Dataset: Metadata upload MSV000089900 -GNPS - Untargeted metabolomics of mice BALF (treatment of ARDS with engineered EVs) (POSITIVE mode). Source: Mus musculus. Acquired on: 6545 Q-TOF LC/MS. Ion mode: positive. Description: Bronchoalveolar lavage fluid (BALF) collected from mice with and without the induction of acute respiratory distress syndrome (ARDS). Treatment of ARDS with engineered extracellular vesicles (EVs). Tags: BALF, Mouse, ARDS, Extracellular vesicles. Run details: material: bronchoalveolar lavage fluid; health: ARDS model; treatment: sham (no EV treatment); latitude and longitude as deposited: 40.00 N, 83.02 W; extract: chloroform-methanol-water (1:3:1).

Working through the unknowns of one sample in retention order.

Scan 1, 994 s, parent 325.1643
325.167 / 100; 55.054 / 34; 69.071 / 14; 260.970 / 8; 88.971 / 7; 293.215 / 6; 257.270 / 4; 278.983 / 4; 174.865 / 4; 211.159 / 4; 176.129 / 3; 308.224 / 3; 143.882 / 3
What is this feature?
Unassigned.

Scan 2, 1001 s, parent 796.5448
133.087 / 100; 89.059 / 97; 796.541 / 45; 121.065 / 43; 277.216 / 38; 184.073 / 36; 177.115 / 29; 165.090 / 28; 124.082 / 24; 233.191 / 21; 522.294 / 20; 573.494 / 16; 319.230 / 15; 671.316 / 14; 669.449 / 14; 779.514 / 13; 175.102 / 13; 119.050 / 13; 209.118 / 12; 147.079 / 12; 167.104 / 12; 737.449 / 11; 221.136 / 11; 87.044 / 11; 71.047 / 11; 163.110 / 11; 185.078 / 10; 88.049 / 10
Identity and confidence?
Mass differences fit NH3 to 779.514.

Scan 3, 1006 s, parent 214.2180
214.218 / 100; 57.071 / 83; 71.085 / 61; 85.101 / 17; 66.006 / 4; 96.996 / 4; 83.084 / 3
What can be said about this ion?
Best ion formula, uncertain: C13H28NO+. This spectrum alone may not be enough to confirm it.

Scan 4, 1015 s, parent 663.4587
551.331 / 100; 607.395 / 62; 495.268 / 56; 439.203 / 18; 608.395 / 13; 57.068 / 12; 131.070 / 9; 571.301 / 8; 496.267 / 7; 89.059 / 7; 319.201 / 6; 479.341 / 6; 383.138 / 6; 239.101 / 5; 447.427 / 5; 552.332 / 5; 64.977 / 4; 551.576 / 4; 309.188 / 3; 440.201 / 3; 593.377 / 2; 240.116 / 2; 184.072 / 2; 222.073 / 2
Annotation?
Mass differences fit C4H8 to 607.395. [M+H]+ of C42H63O4P; best candidate, uncertain: Tris(2,4-di-tert-butylphenyl)phosphate, CC(C)(C)c1ccc(OP(=O)(Oc2ccc(C(C)(C)C)cc2C(C)(C)C)Oc2ccc(C(C)(C)C)cc2C(C)(C)C)c(C(C)(C)C)c1. Likely class: Organic phosphoric acids and derivatives.
Possible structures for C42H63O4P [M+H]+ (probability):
Tris(2,4-di-tert-butylphenyl)phosphate, CC(C)(C)c1ccc(OP(=O)(Oc2ccc(C(C)(C)C)cc2C(C)(C)C)Oc2ccc(C(C)(C)C)cc2C(C)(C)C)c(C(C)(C)C)c1 0.66
something else 0.34

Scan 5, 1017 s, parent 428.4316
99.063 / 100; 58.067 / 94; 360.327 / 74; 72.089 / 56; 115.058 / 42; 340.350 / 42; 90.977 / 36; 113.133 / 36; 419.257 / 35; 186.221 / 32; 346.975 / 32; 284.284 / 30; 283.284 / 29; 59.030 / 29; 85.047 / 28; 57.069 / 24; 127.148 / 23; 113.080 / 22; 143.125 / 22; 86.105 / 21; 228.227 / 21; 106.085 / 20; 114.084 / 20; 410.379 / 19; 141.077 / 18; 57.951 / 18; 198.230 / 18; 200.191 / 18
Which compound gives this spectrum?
Unknown.

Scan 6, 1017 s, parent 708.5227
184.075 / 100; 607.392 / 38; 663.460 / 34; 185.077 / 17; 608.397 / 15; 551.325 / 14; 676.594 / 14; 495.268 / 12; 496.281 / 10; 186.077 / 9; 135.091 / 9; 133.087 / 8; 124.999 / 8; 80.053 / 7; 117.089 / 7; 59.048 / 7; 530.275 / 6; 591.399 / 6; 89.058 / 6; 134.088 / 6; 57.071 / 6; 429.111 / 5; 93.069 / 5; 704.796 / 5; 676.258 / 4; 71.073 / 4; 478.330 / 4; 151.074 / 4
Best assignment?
Mass differences fit C2H7N to 663.460.

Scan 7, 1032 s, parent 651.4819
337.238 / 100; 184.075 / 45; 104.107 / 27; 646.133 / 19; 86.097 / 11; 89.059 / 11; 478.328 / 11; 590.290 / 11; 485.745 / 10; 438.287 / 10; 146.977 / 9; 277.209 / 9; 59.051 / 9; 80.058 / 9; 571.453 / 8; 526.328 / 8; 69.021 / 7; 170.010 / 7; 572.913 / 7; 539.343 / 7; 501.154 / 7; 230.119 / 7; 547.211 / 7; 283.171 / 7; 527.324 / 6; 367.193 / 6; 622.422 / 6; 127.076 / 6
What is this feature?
No annotation.

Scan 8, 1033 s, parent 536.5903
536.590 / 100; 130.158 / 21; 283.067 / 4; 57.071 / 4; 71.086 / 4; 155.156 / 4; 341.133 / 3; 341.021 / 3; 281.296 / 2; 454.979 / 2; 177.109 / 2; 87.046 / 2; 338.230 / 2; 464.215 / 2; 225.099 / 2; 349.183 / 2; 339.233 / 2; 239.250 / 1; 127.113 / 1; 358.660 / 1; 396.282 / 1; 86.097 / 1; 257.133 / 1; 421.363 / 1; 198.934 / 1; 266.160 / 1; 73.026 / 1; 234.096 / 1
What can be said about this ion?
Unassigned.

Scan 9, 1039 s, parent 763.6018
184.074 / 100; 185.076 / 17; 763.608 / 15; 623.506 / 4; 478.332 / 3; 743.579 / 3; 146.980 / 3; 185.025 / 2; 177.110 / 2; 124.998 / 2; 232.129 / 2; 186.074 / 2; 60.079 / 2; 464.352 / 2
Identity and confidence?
Best ion formula, uncertain: C41H84N2O8P+.

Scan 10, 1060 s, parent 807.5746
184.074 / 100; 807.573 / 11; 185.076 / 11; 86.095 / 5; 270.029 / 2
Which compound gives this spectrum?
Likely the lipid PC 38:6 (C46H80NO8P, [M+H]+). The selected precursor is its M+1 isotope peak.

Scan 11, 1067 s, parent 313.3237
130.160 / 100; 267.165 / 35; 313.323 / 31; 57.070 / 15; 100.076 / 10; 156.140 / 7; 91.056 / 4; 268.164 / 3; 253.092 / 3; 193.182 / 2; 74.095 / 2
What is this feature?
No annotation.

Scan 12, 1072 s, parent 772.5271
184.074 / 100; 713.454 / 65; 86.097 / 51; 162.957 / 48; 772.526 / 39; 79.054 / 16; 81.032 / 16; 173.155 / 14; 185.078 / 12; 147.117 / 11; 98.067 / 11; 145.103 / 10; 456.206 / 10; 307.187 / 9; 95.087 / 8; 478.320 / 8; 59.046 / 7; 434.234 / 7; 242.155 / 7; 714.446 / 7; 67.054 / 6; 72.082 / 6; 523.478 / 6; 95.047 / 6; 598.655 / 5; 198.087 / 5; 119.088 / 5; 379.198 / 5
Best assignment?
Mass differences fit C3H9N to 713.454.

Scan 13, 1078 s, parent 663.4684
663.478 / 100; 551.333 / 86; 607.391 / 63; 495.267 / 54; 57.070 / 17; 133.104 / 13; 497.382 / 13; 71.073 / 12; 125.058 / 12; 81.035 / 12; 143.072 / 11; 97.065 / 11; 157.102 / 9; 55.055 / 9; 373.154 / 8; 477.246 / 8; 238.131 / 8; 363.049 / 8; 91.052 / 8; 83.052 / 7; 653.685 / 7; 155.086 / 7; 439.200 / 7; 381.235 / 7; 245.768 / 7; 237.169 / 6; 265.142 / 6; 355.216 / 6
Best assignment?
No confident match or formula.

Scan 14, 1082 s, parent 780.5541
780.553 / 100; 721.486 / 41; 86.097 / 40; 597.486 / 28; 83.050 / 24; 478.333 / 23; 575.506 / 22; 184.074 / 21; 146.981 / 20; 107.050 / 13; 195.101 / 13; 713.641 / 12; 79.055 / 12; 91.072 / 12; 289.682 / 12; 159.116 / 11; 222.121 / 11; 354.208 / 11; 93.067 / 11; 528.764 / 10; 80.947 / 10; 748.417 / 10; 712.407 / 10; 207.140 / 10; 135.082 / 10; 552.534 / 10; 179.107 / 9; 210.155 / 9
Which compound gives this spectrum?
Best ion formula, uncertain: C42H80NNaO8P+. Likely class: Glycerophospholipids.

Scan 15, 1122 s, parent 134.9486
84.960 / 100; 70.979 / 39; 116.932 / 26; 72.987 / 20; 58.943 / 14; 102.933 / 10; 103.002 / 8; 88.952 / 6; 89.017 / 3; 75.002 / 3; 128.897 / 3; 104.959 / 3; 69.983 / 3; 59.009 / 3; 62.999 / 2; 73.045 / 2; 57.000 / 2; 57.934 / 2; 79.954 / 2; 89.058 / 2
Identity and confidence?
Likely inorganic or metal-containing ion.

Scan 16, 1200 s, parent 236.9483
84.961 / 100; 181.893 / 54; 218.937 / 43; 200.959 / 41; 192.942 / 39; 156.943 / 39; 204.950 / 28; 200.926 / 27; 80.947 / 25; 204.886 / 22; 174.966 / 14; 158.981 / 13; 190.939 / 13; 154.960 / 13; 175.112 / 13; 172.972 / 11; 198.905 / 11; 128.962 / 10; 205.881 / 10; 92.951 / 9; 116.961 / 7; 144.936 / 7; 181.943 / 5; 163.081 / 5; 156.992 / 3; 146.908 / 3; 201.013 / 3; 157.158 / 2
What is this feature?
Likely inorganic or metal-containing ion.

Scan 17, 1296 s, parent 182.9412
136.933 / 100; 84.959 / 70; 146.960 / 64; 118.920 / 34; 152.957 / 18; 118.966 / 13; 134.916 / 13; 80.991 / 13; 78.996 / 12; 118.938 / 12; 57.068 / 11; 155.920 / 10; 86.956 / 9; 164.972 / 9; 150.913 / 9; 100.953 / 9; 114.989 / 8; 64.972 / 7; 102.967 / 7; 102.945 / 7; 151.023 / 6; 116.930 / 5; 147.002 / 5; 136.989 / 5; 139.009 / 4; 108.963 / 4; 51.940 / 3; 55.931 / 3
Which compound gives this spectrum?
Likely inorganic or metal-containing ion.

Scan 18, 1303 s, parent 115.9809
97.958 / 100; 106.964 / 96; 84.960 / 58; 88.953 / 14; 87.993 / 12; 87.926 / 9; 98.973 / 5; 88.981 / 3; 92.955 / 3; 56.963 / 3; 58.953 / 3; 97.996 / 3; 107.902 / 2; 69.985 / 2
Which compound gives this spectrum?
Likely inorganic or metal-containing ion.

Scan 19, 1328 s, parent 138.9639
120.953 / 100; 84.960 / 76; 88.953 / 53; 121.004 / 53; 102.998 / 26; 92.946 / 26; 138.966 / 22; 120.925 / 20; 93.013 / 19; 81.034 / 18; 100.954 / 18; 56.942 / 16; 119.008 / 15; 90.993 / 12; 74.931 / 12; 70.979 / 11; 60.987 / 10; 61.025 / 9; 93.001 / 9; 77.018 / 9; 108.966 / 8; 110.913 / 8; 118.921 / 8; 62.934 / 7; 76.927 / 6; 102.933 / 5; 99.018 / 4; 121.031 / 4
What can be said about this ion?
Likely inorganic or metal-containing ion.

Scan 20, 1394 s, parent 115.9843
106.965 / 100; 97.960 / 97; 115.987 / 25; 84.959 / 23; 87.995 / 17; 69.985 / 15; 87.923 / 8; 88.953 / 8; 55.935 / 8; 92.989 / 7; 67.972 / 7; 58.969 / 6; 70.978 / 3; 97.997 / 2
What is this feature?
Likely inorganic or metal-containing ion.
